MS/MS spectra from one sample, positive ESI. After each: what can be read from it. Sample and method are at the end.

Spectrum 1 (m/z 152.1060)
strong (>30%): 72.9361 91.0548 [C7H7+ (C2H7NO lost)] 105.0699 [C8H9+ (CH5NO lost)] 107.0850 [C8H11+ (CH3NO lost)] 110.0954 124.1133 137.0839 [C8H11NO+•] 152.1082 [C9H14NO+ precursor]
medium (5-30%): 55.0541 [C4H7+ (C5H7NO lost)] 79.0533 82.0656 [C5H8N+ (C4H6O lost)] 94.0644 [C6H8N+ (C3H6O lost)] 98.0583 109.0756 109.0896 111.0448 113.9642 134.0961 [C9H12N+ (H2O lost)]
Interpretation: Tentative composition C9H14NO+. The call may need more than this one scan. Observed at 12.0 min.

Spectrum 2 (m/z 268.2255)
strong (>30%): 73.0646 [C4H9O+ (C12H21NO lost)]
medium (5-30%): 138.1281 [C9H16N+ (C7H14O2 lost)] 178.1587 [C12H20N+ (C4H10O2 lost)] 196.1696 [C12H22NO+ (C4H8O lost)] 210.1854 [C13H24NO+ (C3H6O lost)] 268.2263 [C16H30NO2+ precursor]
weak (<5%): 58.0652 [C3H8N+] 74.0687 121.1010 131.0686
Interpretation: Tentative composition C16H30NO2+. Observed at 11.8 min.

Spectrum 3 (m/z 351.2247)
strong (>30%): 58.0646 [C3H8N+] 59.0596 [C2H7N2+] 164.1065 [C10H14NO+ (C9H17NO3 lost)] 172.1134 178.1231 [C11H16NO+ (C8H15NO3 lost)] 180.1010 212.1291 [C11H18NO3+ (C8H13NO lost)] 222.1477 351.2276 [C19H31N2O4+ precursor]
medium (5-30%): 111.0810 [C7H11O+] 114.0913 [C6H12NO+] 119.0861 [C9H11+] 148.1133 164.0706 [C9H10NO2+ (C10H21NO2 lost)] 166.1227 [C10H16NO+ (C9H15NO3 lost)] 181.1084 194.1184 [C11H16NO2+ (C8H15NO2 lost)] 275.1822
Interpretation: Ion C19H31N2O4+, likely [M+H]+ of C19H30N2O4; structure open. This scan alone may not settle the call. Observed at 10.8 min.

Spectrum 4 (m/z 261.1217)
strong (>30%): 120.0809 [C8H10N+ (C6H7NO3 lost)]
medium (5-30%): 57.0700 [C4H9+] 58.0647 [C3H8N+] 84.0445 [C4H6NO+ (C10H11NO2 lost)] 86.0596 [C4H8NO+ (C10H9NO2 lost)] 98.0961 [C6H12N+ (C8H5NO3 lost)] 114.0556 [C5H8NO2+ (C9H9NO lost)] 121.0832 148.0760 [C9H10NO+ (C5H7NO2 lost)] 165.1031 [C9H13N2O+ (C5H4O2 lost)] 166.1054 170.0690 188.1445 206.1564 223.2054 232.1818 233.1289 [C13H17N2O2+ (CO lost)] 243.1855
Interpretation: Ion C14H17N2O3+, likely [M+H]+ of C14H16N2O3; structure open. Likely class: Carboxylic acids and derivatives. Observed at 11.5 min.

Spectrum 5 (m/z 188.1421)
strong (>30%): 131.0848 [C10H11+ (C3H7N lost)] 156.0941 [C12H12+•] 171.1180 173.1328 174.1293 188.1440 [C13H18N+ precursor]
medium (5-30%): 105.0693 [C8H9+ (C5H9N lost)] 108.0801 [C7H10N+ (C6H8 lost)] 134.0965 [C9H12N+ (C4H6 lost)] 144.0853 145.0883 [C10H11N+•] 145.1010 [C11H13+ (C2H5N lost)] 146.0955 150.0917 158.1118 162.1277 [C11H16N+ (C2H2 lost)] 172.1137 175.1358 [C12H17N+•]
Interpretation: Tentative composition C13H18N+. Observed at 12.4 min.

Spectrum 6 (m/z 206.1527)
strong (>30%): 206.1550 [C13H20NO+ precursor]
medium (5-30%): 84.9597 119.0860 [C9H11+ (C4H9NO lost)] 122.0966 [C8H12N+ (C5H8O lost)] 136.1128 [C9H14N+ (C4H6O lost)] 145.1014 [C11H13+ (C2H7NO lost)] 148.1125 [C10H14N+ (C3H6O lost)] 176.1075 [C11H14NO+ (C2H6 lost)] 178.1594 [C12H20N+ (CO lost)] 191.1309 [C12H17NO+•]
weak (<5%): 94.0650 [C6H8N+ (C7H12O lost)] 105.0700 [C8H9+ (C5H11NO lost)] 107.0853 [C8H11+ (C5H9NO lost)] 108.0811 [C7H10N+ (C6H10O lost)] 147.1158 162.1283 [C11H16N+ (C2H4O lost)] 164.1434 [C11H18N+ (C2H2O lost)] 188.1441 [C13H18N+ (H2O lost)]
Interpretation: Tentative composition C13H20NO+. The call may need more than this one scan. Observed at 11.3 min.

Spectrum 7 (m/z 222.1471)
strong (>30%): 97.9687 174.1286 [C12H16N+ (CH4O2 lost)]
medium (5-30%): 56.9424 73.0645 [C4H9O+ (C9H11NO lost)] 93.0701 [C7H9+ (C6H11NO2 lost)] 98.9846 113.9638 141.9578 150.1290 175.1319
weak (<5%): 59.0484 67.0540 84.9606 121.1009 127.0166 134.0966 162.1284 168.1025
Interpretation: Tentative composition C13H20NO2+. Observed at 10.9 min.

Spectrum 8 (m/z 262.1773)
strong (>30%): 177.1278 [C12H17O+ (C4H7NO lost)] 204.1389 [C13H18NO+ (C3H6O lost)] 262.1812 [C16H24NO2+ precursor]
medium (5-30%): 57.0695 [C4H9+] 58.0652 [C3H8N+] 96.0803 [C6H10N+ (C10H14O2 lost)] 162.1285 [C11H16N+ (C5H8O2 lost)] 163.1346 176.1433 [C12H18N+ (C4H6O2 lost)] 179.1546 189.0900 190.1236 [C12H16NO+ (C4H8O lost)] 205.1401 219.1256 223.2053 234.1854 [C15H24NO+ (CO lost)] 235.1880 245.1636
Interpretation: Tentative composition C16H24NO2+. Observed at 12.1 min.

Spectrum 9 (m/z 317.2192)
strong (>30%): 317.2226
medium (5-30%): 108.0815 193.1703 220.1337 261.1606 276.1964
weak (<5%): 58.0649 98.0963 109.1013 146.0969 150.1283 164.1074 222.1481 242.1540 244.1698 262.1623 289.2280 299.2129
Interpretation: Mass differences fit CO to 289.2280, C4H8 to 261.1606. Ranked ion formulas (unconfirmed): C19H29N2O2+ (88% of fragment height). The first would be C19H28N2O2 as [M+H]+. Assuming C19H29N2O2+: main product ions: 299.2129 C19H27N2O+, 289.2280 C18H29N2O+, 276.1964 C17H26NO2+, 261.1606 C15H21N2O2+, 244.1698 C16H22NO+, 242.1540 C16H20NO+, 222.1481 C13H20NO2+, 220.1337 C13H18NO2+, 193.1703 C12H21N2+, 164.1074 C10H14NO+, 150.1283 C10H16N+, 146.0969 C10H12N+, 109.1013 C8H13+, 108.0815 C7H10N+, 98.0963 C6H12N+, 58.0649 C3H8N+. Observed at 11.5 min.

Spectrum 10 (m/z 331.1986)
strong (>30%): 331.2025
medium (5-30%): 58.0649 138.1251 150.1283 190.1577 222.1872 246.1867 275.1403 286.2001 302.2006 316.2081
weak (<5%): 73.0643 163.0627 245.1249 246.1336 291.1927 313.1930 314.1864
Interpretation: Tentative composition C19H27N2O3+. Observed at 10.9 min.

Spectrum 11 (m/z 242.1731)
strong (>30%): 73.0646 [C4H9O+ (C9H15NO2 lost)]
medium (5-30%): 56.9423 58.0643 [C3H8N+ (C10H16O3 lost)] 106.0643 [C7H8N+ (C6H16O3 lost)] 116.9723 154.0852 167.0863 173.1316 176.1420 177.9773 182.1161 187.1113 203.0945 217.1328 230.1530
weak (<5%): 74.0674 121.0872 214.1228
Interpretation: Tentative composition C13H24NO3+. Observed at 10.9 min.

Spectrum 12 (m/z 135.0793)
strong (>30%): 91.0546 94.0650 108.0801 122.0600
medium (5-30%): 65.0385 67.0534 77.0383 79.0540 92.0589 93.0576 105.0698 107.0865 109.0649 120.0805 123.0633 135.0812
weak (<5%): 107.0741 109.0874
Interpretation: Mass differences fit CH2O to 105.0698. Fragments with one fitting formula: 109.0649 C7H9O+, 105.0698 C8H9+, 94.0650 C6H8N+, 91.0546 C7H7+, 79.0540 C6H7+, 77.0383 C6H5+, 67.0534 C5H7+, 65.0385 C5H5+. Possible markers: 91.0546 (benzyl or tropylium). Observed at 12.5 min.

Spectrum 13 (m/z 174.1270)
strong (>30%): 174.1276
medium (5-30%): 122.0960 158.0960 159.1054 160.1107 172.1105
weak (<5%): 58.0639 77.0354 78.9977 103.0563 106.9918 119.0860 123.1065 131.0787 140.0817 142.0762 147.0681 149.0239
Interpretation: Fragments with one fitting formula: 158.0960 C11H12N+, 122.0960 C8H12N+, 119.0860 C9H11+. Observed at 12.2 min.

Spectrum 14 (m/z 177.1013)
strong (>30%): 56.9647 132.0810 [C9H10N+ (CH3NO lost)] 177.1028 [C10H13N2O+ precursor]
medium (5-30%): 55.0541 [C4H7+ (C6H6N2O lost)] 55.9345 69.0326 [C4H5O+ (C6H8N2 lost)] 81.0697 [C6H9+ (C4H4N2O lost)] 91.0536 [C7H7+ (C3H6N2O lost)] 97.9690 98.9829 108.0801 [C7H10N+ (C3H3NO lost)] 117.0579 [C8H7N+•] 121.0299 133.0848 136.0747 160.0752 [C10H10NO+ (NH3 lost)] 162.0797 [C9H10N2O+•] 163.0841
Interpretation: The ion is C10H13N2O+. Observed at 11.1 min.

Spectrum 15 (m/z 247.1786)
strong (>30%): 58.0645 [C3H8N+ (C12H15NO lost)] 162.1284 [C11H16N+ (C4H7NO lost)] 190.1232 [C12H16NO+ (C3H7N lost)] 191.1207 204.1618 [C13H20N2+•] 247.1812 [C15H23N2O+ precursor]
medium (5-30%): 84.9593 98.0963 [C6H12N+ (C9H11NO lost)] 121.1008 [C9H13+ (C6H10N2O lost)] 122.0966 [C8H12N+ (C7H11NO lost)] 148.1132 150.1269 [C10H16N+ (C5H7NO lost)] 163.1310 175.0977 190.1590 [C13H20N+ (C2H3NO lost)] 192.1237 219.1857 [C14H23N2+ (CO lost)] 230.1538 [C15H20NO+ (NH3 lost)]
Interpretation: Ion C15H23N2O+, likely [M+H]+ of C15H22N2O; structure open. Observed at 12.3 min.

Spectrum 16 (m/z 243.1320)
strong (>30%): 84.0441 [C4H6NO+ (C7H13NO3 lost)] 86.0964 [C5H12N+ (C6H7NO4 lost)]
medium (5-30%): 82.0122 87.0624 87.1038 116.9747 120.0326 [C6H4N2O+•] 126.0908 [C7H12NO+ (C4H7NO3 lost)] 132.1026 [C6H14NO2+ (C5H5NO2 lost)] 146.0970 [C10H12N+ (CH7NO4 lost)] 156.0938 161.0787 168.1021 [C9H14NO2+ (C2H5NO2 lost)] 186.1248 188.1428 207.1097 228.1643 230.1422
Interpretation: Tentative composition C11H19N2O4+. Likely class: Carboxylic acids and derivatives. Observed at 11.5 min.
Possible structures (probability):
  Pyroglutamylleucine, CC(C)CC(NC(=O)C1CCC(=O)N1)C(=O)O as [M+H]+ (0.10)
  gamma-Glu-Ile, CCC(C)C(NC(=O)CCC(N)C(=O)O)C(=O)O as [M+H-H2O]+ (0.05)
  none of these (0.85)

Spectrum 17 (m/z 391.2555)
strong (>30%): 73.0646 [C4H9O+] 190.1599 [C13H20N+] 222.1852 [C14H24NO+ (C8H11NO3 lost)] 391.2602 [C22H35N2O4+ precursor]
medium (5-30%): 150.1266 177.1017 [C10H13N2O+] 184.1340 [C10H18NO2+] 191.1629 192.1384 [C12H18NO+ (C10H17NO3 lost)] 223.1898 240.1336 296.1715 373.2445 375.1680
weak (<5%): 83.0487 [C5H7O+] 116.1061 207.1745 [C14H23O+ (C8H12N2O3 lost)] 375.2295 [C21H31N2O4+ (CH4 lost)]
Interpretation: Tentative composition C22H35N2O4+. Observed at 11.2 min.

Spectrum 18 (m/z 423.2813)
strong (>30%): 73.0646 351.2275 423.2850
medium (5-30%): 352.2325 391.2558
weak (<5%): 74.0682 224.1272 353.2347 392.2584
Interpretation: Ranked ion formulas (unconfirmed): C23H39N2O5+ (62% of fragment height). Assuming C23H39N2O5+: fragment formulas: 351.2275 C19H31N2O4+, 73.0646 C4H9O+. Observed at 12.5 min.

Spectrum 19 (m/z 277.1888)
strong (>30%): 220.1578 [C13H20N2O+•] 277.1914 [C16H25N2O2+ precursor]
medium (5-30%): 164.1067 [C10H14NO+ (C6H11NO lost)] 219.1493 [C13H19N2O+ (C3H6O lost)] 222.1121
weak (<5%): 98.0586 99.0789 107.0843 149.0243 150.1272 [C10H16N+ (C6H9NO2 lost)] 153.1307 179.1427 [C12H19O+ (C4H6N2O lost)] 191.1551 [C12H19N2+ (C4H6O2 lost)] 192.1629 221.1604 222.1484 [C13H20NO2+ (C3H5N lost)] 260.1715 262.1872
Interpretation: Tentative composition C16H25N2O2+. Observed at 11.3 min.

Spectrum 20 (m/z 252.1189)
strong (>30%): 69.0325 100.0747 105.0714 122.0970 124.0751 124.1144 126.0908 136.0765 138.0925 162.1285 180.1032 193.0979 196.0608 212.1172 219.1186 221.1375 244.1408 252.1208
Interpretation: Fragments with one fitting formula: 162.1285 C11H16N+, 136.0765 C8H10NO+, 122.0970 C8H12N+. Possible markers: 136.0765 (tyrosine immonium). Observed at 11.2 min.

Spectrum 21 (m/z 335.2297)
strong (>30%): 286.2051 [C18H26N2O+•] 317.2211 [C19H29N2O2+ (H2O lost)] 335.2321 [C19H31N2O3+ precursor]
medium (5-30%): 58.0648 [C3H8N+] 73.0652 [C4H9O+] 122.0972 [C8H12N+] 150.1284 [C10H16N+ (C9H15NO3 lost)] 236.8514 280.1306 287.1779 287.2065 300.1951 [C19H26NO2+ (H2O + NH3 lost)] 302.1991 [C18H26N2O2+•] 303.2058 [C18H27N2O2+ (CH4O lost)] 318.2252 319.2378 320.2212 324.1832
Interpretation: Ion C19H31N2O3+, likely [M+H]+ of C19H30N2O3; structure open. Observed at 12.5 min.

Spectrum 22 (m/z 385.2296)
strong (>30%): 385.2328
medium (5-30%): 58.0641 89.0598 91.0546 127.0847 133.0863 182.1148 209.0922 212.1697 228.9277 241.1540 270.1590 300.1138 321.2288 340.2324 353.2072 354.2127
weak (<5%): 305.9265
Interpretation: Mass differences fit CH4O to 353.2072. Fragments with one fitting formula: 133.0863 C6H13O3+, 91.0546 C7H7+, 89.0598 C4H9O2+. Possible markers: 133.0863 (polyethylene glycol unit), 91.0546 (benzyl or tropylium), 89.0598 (polyethylene glycol unit). Ranked ion formulas (unconfirmed): C19H33N2O6+ (53% of fragment height). Observed at 11.4 min.

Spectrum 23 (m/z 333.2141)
strong (>30%): 333.2171 [C19H29N2O3+ precursor]
medium (5-30%): 58.0647 [C3H8N+] 164.1070 [C10H14NO+ (C9H15NO2 lost)]
weak (<5%): 57.0683 84.0789 98.0965 [C6H12N+] 150.1279 [C10H16N+ (C9H13NO3 lost)] 166.1248 178.1224 [C11H16NO+ (C8H13NO2 lost)] 179.1178 [C10H15N2O+ (C9H14O2 lost)] 208.1707 [C13H22NO+ (C6H7NO2 lost)] 218.1175 [C13H16NO2+ (C6H13NO lost)] 235.1425 236.1450 236.1648 [C14H22NO2+ (C5H7NO lost)] 246.1490 [C15H20NO2+ (C4H9NO lost)] 315.2055 [C19H27N2O2+ (H2O lost)] 317.2221
Interpretation: Tentative composition C19H29N2O3+. Observed at 11.4 min.

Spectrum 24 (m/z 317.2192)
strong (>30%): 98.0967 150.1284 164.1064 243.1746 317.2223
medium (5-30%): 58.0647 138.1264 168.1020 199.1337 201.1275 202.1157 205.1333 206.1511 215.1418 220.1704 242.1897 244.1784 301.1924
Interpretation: Mass differences fit C2H5NO2 to 242.1897. Ranked ion formulas (unconfirmed): C19H29N2O2+ (67% of fragment height). The first would be C19H28N2O2 as [M+H]+. Assuming C19H29N2O2+: assigned ions: 301.1924 C18H25N2O2+, 243.1746 C17H23O+, 242.1897 C17H24N+, 220.1704 C14H22NO+, 205.1333 C12H17N2O+, 201.1275 C14H17O+, 168.1020 C9H14NO2+, 164.1064 C10H14NO+, 150.1284 C10H16N+, 98.0967 C6H12N+, 58.0647 C3H8N+. Observed at 12.2 min.

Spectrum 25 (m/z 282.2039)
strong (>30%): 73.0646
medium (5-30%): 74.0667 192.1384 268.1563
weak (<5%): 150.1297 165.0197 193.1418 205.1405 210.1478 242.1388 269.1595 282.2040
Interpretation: Ranked ion formulas (unconfirmed): C16H28NO3+ (37% of fragment height). Observed at 12.0 min.

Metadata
Species: Streptomyces sp.
Material: mycelium
Strain: CBMAI 2043
Title: Endophytic Streptomyces sp. CBMAI 2043
Tags: Streptomyces, endophytic, Citrus
